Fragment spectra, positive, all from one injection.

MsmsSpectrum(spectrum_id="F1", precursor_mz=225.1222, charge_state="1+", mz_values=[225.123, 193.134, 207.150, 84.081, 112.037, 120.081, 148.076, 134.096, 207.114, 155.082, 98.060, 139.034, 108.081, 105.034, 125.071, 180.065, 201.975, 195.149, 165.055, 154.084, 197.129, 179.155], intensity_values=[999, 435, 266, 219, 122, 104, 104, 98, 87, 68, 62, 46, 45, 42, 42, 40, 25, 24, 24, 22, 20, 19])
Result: Best ion formula, uncertain: C11H17N2O3+. This scan alone may not settle the call. Retention time: 41 s.

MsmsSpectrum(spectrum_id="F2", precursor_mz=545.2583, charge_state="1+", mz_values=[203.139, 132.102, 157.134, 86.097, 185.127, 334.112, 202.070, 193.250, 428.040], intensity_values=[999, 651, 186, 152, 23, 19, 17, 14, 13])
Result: By mass alone: 157.134 C8H17N2O+, 132.102 C6H14NO2+, 86.097 C5H12N+. Possible markers: 86.097 (leucine or isoleucine immonium). Retention time: 41 s.

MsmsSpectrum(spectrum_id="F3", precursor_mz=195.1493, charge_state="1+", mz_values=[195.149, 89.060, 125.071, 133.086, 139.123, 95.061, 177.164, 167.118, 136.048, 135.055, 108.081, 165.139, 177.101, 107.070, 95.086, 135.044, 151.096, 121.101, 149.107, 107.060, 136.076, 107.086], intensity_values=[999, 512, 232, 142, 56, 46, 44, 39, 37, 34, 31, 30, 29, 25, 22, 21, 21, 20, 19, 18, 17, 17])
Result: Best ion formula, uncertain: C11H19N2O+. Retention time: 38 s.

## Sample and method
Sample origin: Amycolatopsis
Instrument: Q-Exactive
Preparation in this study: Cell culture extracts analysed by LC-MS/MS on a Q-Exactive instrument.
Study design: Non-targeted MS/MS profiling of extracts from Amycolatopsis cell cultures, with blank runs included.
Sample metadata: method: Q-Exactive LC-MS/MS; material: cell culture extract
Data set: Amycolatopsis Extracts
Repository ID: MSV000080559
